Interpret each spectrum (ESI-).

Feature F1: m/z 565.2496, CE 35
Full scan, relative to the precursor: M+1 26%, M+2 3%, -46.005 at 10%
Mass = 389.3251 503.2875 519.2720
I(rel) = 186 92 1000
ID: Best ion formula, uncertain: C25H41O14-. A better scan would help confirm this. Some main peaks are unassigned, so the spectrum may be mixed. Retention time: 37.3 min.

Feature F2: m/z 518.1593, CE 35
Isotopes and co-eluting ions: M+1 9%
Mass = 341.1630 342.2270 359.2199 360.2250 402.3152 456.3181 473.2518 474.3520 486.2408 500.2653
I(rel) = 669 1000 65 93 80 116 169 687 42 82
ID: Best ion formula, uncertain: C22H29O14-. The selected precursor is its M+1 isotope peak. Retention time: 37.4 min.

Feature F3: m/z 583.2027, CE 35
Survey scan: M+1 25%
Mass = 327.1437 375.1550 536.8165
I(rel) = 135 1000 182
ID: Best ion formula, uncertain: C27H35O14-. A better scan would help confirm this. Some main peaks are unassigned, so the spectrum may be mixed. Retention time: 37.4 min.

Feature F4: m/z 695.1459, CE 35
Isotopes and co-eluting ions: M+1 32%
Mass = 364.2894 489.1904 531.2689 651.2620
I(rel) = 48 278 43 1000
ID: The ion is C30H31O19-. A better scan would help confirm this. Some main peaks are unassigned, so the spectrum may be mixed. Retention time: 37.6 min.

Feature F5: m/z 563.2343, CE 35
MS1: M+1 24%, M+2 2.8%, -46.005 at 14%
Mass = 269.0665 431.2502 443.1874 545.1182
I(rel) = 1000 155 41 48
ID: Best ion formula, uncertain: C25H39O14-. A better scan would help confirm this. Retention time: 37.6 min.
Assigned peaks: m/z 269.0665 C12H13O7-

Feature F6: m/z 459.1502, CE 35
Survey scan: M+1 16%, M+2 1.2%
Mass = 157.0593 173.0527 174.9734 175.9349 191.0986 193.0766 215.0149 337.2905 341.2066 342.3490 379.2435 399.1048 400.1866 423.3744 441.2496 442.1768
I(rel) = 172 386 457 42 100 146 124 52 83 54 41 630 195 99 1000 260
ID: The ion is C20H27O12-. A better scan would help confirm this. Some main peaks are unassigned, so the spectrum may be mixed. Retention time: 37.6 min.

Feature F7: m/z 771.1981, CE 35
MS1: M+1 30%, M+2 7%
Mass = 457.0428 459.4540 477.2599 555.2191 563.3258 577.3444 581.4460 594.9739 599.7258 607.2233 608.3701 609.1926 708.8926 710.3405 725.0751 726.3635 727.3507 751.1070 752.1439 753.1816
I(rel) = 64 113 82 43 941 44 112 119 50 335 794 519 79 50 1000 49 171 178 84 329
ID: Best ion formula, uncertain: C33H39O21-. Some main peaks are unassigned, so the spectrum may be mixed. Retention time: 37.7 min.

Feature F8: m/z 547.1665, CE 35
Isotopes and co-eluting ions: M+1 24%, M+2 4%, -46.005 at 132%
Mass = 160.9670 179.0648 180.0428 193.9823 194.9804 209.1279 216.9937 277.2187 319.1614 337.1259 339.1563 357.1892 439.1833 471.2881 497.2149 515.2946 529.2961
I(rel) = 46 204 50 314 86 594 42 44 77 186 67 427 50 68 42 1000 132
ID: The ion is C23H31O15-. A better scan would help confirm this. Some main peaks are unassigned, so the spectrum may be mixed. Retention time: 37.8 min.

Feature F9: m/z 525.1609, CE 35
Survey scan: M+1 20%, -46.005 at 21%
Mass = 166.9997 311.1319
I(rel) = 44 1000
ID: Best ion formula, uncertain: C24H29O13-. A better scan would help confirm this. Retention time: 37.9 min.

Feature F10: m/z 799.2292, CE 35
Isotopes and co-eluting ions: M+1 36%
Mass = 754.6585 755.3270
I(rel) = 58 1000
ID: Best ion formula, uncertain: C35H43O21-. Some main peaks are unassigned, so the spectrum may be mixed. Retention time: 37.9 min.

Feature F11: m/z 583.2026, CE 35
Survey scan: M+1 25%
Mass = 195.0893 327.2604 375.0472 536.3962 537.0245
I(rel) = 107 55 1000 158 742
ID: Best ion formula, uncertain: C27H35O14-. A better scan would help confirm this. Some main peaks are unassigned, so the spectrum may be mixed. Retention time: 38.0 min.

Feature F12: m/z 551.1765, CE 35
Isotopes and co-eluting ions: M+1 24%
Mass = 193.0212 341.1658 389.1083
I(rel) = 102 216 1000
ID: Likely formula C26H32O13 ([M-H]-, ion C26H31O13-). A better scan would help confirm this. Retention time: 38.0 min.
Assigned peaks: m/z 389.1083 C16H21O11- (loss of C10H10O2)
Ranked candidates for C26H32O13 [M-H]-: COc1cc(C=CC(=O)O)ccc1OC(CO)C(O)c1ccc(OC2OC(CO)C(O)C(O)C2O)c(OC)c1, p=0.14 | COc1cc(C2OCC3(O)C(c4ccc(OC5OC(CO)C(O)C(O)C5O)c(OC)c4)OCC23O)ccc1O, p=0.03 | other, p=0.83

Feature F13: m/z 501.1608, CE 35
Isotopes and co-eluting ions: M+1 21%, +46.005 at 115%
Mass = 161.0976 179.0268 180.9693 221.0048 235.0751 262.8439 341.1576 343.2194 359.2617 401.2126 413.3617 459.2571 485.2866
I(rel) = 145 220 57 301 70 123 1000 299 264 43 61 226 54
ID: Best ion formula, uncertain: C22H29O13-. This ion alone may not settle the call. Some main peaks are unassigned, so the spectrum may be mixed. Retention time: 38.0 min.

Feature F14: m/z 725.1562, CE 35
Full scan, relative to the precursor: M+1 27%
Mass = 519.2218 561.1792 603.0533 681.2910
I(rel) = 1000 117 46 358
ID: The ion is C31H33O20-. A better scan would help confirm this. Some main peaks are unassigned, so the spectrum may be mixed. Retention time: 38.1 min.

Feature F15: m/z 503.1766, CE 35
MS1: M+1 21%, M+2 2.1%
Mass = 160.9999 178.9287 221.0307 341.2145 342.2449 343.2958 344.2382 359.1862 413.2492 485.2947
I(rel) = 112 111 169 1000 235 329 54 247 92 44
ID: Best ion formula, uncertain: C22H31O13-. A better scan would help confirm this. Some main peaks are unassigned, so the spectrum may be mixed. Retention time: 38.1 min.

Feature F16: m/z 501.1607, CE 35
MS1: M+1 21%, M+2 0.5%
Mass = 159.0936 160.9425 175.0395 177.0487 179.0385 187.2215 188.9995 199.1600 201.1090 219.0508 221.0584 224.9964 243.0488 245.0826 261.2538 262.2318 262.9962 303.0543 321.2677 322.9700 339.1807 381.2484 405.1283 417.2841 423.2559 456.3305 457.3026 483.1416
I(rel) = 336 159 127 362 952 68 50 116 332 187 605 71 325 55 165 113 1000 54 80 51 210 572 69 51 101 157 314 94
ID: Best ion formula, uncertain: C22H29O13-. A better scan would help confirm this. Some main peaks are unassigned, so the spectrum may be mixed. Retention time: 38.4 min.

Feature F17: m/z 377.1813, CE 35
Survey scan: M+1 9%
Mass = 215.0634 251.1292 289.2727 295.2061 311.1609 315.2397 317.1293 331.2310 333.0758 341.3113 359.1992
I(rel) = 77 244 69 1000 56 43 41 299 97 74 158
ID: Best ion formula, uncertain: C17H29O9-. A better scan would help confirm this. Some main peaks are unassigned, so the spectrum may be mixed. Retention time: 38.5 min.

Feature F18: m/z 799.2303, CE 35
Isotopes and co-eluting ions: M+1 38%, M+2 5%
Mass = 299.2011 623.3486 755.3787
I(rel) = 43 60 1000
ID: Best ion formula, uncertain: C35H43O21-. Some main peaks are unassigned, so the spectrum may be mixed. Retention time: 38.5 min.

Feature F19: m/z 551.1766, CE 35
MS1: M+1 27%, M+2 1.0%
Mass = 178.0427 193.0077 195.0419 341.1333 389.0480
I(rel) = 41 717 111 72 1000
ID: Best ion formula, uncertain: C26H31O13-. A better scan would help confirm this. Retention time: 38.5 min.

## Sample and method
Listed for the study as a whole: Petroselinum crispum, blank sample
Instrument: LTQ-FT (Thermo Fisher Scientific)
Sample metadata: cultivar: Paramount; treatment: cultivation shelf grown, 34S labeled; tissue: root; organism: Petroselinum crispum
Dataset: LC-MS analysis of parsley
